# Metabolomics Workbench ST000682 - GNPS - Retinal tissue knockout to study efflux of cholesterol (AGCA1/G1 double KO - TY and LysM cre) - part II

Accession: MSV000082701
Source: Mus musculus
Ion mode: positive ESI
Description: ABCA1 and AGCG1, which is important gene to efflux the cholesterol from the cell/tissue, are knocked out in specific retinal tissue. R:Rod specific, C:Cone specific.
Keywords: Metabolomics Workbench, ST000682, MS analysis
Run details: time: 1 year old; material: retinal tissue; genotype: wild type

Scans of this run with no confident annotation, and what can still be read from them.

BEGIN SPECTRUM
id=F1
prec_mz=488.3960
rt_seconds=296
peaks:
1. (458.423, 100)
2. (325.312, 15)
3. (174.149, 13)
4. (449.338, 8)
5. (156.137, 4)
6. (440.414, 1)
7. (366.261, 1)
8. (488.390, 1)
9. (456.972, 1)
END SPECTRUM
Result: Tentative composition C27H54NO6+. Much of the strong signal is not assigned to this ion.

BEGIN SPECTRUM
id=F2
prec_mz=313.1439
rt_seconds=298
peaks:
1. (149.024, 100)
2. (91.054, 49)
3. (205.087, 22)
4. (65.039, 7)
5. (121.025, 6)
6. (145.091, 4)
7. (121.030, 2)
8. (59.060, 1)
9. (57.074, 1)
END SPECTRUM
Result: Likely Benzyl butyl phthalate, CCCCOC(=O)c1ccccc1C(=O)OCc1ccccc1 or a close isomer (C19H20O4, [M+H]+). Class: Benzene and substituted derivatives. (p = 0.81).
Peak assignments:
- 65.039: C5H5+
- 91.054: C7H7+
- 149.024: C8H5O3+
- 205.087: C12H13O3+
Chance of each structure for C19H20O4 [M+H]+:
- Benzyl butyl phthalate, CCCCOC(=O)c1ccccc1C(=O)OCc1ccccc1 (45%)
- something else (55%)

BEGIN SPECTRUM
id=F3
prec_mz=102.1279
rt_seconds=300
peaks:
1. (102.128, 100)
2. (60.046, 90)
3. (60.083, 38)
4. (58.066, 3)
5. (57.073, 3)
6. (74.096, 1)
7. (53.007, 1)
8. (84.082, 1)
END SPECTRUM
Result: Tentative composition C6H16N+. Much of the strong signal is not assigned to this ion.

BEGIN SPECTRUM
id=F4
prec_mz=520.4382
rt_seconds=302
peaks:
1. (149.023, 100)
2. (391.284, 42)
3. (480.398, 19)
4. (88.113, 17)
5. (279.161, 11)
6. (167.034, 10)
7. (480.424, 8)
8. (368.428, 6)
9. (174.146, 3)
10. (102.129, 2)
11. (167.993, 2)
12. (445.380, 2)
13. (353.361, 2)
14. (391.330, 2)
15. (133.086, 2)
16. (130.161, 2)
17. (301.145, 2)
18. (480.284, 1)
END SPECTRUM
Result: Tentative composition C32H58NO4+. Class: Benzene and substituted derivatives. (p = 0.51).
Peak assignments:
- 149.023: C8H5O3+
- 167.034: C8H7O4+
- 279.161: C16H23O4+
- 368.428: C25H54N+
- 391.284: C24H39O4+
Chance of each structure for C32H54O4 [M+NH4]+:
- Didodecyl phthalate, CCCCCCCCCCCCOC(=O)c1ccccc1C(=O)OCCCCCCCCCCCC (34%)
- something else (66%)

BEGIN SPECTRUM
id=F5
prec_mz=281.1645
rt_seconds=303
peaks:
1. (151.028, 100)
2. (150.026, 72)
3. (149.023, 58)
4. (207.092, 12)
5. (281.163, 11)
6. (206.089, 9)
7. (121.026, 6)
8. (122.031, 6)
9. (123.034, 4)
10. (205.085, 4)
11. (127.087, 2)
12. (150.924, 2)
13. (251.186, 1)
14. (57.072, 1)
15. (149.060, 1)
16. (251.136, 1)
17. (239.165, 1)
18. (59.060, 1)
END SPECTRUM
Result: Tentative composition C16H23O4+. What was isolated is the M+2 isotope of that ion.

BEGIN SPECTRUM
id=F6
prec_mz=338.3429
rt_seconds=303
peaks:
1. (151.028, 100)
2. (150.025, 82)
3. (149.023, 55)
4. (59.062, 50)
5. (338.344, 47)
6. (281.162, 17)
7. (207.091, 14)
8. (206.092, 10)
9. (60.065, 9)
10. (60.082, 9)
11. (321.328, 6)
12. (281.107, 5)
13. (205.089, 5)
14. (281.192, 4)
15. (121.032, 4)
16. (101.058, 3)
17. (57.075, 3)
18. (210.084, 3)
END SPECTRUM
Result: Tentative composition C22H44NO+. The call may need more than this one scan. Much of the strong signal is not assigned to this ion.

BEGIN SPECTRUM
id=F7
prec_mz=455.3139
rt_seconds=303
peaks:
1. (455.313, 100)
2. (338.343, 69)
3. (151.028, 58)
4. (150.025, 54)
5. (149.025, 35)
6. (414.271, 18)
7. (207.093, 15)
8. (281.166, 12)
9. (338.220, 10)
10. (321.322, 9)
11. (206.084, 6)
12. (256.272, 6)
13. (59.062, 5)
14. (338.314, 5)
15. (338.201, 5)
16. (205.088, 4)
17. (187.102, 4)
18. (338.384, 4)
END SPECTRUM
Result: Composition C27H44NaO4+; not identified further. This ion alone may not settle the call. Much of the strong signal is not assigned to this ion.

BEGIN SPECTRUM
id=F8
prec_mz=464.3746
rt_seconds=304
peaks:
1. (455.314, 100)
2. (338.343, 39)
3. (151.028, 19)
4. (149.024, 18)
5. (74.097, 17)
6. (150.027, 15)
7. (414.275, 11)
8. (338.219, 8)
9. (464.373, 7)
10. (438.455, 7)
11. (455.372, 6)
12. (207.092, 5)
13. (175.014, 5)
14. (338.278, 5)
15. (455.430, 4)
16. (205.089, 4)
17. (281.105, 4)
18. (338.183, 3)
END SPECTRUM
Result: Tentative composition C28H50NO4+. Much of the strong signal is not assigned to this ion.
